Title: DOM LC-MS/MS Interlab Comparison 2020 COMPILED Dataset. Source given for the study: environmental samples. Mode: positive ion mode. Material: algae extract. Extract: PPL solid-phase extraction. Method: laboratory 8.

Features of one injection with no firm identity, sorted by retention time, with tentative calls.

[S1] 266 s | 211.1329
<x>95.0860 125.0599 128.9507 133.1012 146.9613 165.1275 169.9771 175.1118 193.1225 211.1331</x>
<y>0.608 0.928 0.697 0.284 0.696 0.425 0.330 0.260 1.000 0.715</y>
<ion>"C7H11+ (C5H8O3 lost)" "C7H9O2+ (C5H10O lost)" "" "C10H13+ (C2H6O3 lost)" "" "C11H17O+ (CH2O2 lost)" "" "C12H15O+ (2 H2O lost)" "C12H17O2+ (H2O lost)" "precursor"</ion>
What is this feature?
Likely formula C12H18O3 ([M+H]+, ion C12H19O3+).

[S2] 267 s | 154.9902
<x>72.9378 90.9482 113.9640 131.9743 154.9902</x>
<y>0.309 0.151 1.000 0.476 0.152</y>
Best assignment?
Reads as inorganic or metal-containing ion.

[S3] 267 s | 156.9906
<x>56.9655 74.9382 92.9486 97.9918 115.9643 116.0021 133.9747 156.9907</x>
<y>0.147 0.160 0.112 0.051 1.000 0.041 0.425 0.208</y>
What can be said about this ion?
Reads as inorganic or metal-containing ion.

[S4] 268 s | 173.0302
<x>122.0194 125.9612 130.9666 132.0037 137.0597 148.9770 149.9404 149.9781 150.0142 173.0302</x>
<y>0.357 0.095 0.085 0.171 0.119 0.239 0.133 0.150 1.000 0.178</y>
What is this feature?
Reads as inorganic or metal-containing ion. This scan alone may not settle the call.

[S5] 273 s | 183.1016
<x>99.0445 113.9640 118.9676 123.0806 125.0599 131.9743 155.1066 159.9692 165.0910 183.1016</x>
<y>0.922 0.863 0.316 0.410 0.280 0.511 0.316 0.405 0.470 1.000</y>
<ion>"C5H7O2+ (C5H8O lost)" "" "" "C8H11O+ (C2H4O2 lost)" "C7H9O2+ (C3H6O lost)" "" "C9H15O2+ (CO lost)" "" "C10H13O2+ (H2O lost)" "precursor"</ion>
Best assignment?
Likely formula C10H14O3 ([M+H]+, ion C10H15O3+).

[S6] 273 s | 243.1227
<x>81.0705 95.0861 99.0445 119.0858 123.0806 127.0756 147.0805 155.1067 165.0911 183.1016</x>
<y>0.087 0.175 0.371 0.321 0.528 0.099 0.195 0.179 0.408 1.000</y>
<ion>"C6H9+ (C6H10O5 lost)" "C7H11+ (C5H8O5 lost)" "C5H7O2+ (C7H12O3 lost)" "C9H11+ (C3H8O5 lost)" "C8H11O+ (C4H8O4 lost)" "C7H11O2+ (C5H8O3 lost)" "C10H11O+ (C2H8O4 lost)" "C9H15O2+ (C3H4O3 lost)" "C10H13O2+ (C2H6O3 lost)" "C10H15O3+ (C2H4O2 lost)"</ion>
What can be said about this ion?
Likely formula C12H18O5 ([M+H]+, ion C12H19O5+).

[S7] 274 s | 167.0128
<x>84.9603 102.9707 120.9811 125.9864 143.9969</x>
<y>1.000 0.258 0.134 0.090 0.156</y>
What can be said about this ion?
Reads as inorganic or metal-containing ion.

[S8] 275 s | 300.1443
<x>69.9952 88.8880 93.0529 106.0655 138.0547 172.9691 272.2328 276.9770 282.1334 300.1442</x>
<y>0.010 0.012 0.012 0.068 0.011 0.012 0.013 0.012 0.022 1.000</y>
<ion>"" "" "" "C7H8N+ (C7H14O6 lost)" "C7H8NO2+ (C7H14O4 lost)" "" "" "" "C14H20NO5+ (H2O lost)" "precursor"</ion>
Which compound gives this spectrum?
The ion is C14H22NO6+. This scan alone may not settle the call.

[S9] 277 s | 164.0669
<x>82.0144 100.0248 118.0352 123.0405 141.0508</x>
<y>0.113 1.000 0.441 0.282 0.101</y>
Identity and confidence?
Probably not a sample metabolite as such: magnesium adduct ion, MgC6H10N3O+.

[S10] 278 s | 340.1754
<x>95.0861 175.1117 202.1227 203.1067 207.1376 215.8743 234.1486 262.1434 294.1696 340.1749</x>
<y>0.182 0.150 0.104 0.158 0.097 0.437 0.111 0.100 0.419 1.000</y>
<ion>"C7H11+" "C12H15O+ (C5H11NO5 lost)" "C13H16NO+ (C4H10O5 lost)" "C13H15O2+ (C4H11NO4 lost)" "C13H19O2+ (C4H7NO4 lost)" "" "C14H20NO2+ (C3H6O4 lost)" "C15H20NO3+ (C2H6O3 lost)" "C16H24NO4+ (CH2O2 lost)" "precursor"</ion>
Which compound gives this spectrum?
Likely formula C17H25NO6 ([M+H]+, ion C17H26NO6+). Likely class: Carboxylic acids and derivatives.

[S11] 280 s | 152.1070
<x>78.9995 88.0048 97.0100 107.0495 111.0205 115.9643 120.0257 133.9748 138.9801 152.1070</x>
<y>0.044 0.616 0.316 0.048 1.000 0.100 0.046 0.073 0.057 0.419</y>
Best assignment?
Ion formula probably C9H14NO+. Much of the strong signal is not assigned to this ion.

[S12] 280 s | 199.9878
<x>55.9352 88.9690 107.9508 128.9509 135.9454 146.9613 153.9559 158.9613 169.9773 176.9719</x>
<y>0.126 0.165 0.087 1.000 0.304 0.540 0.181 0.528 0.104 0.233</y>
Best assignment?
Reads as inorganic or metal-containing ion.

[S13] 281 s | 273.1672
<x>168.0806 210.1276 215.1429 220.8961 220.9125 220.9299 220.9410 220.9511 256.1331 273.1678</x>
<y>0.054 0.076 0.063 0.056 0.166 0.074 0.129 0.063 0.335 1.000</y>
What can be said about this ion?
The ion is C12H26NaO5+. Another ion of the same compound would help confirm this.

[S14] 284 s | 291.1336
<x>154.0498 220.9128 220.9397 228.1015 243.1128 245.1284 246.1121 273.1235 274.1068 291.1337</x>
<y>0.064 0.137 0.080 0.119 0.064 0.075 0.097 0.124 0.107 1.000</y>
<ion>"C7H8NO3+ (C8H11NO lost)" "" "" "C14H14NO2+ (CH5NO2 lost)" "C14H15N2O2+ (CH4O2 lost)" "C14H17N2O2+ (CH2O2 lost)" "C14H16NO3+ (CH3NO lost)" "C15H17N2O3+ (H2O lost)" "" "precursor"</ion>
Which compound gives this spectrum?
Likely formula C15H18N2O4 ([M+H]+, ion C15H19N2O4+).

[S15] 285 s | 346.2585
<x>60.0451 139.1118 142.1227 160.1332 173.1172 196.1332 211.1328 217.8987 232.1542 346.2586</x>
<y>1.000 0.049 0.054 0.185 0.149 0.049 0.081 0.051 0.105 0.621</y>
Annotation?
Fragments with one fitting formula: 173.1172 C9H17O3+, 160.1332 C8H18NO2+, 142.1227 C8H16NO+.
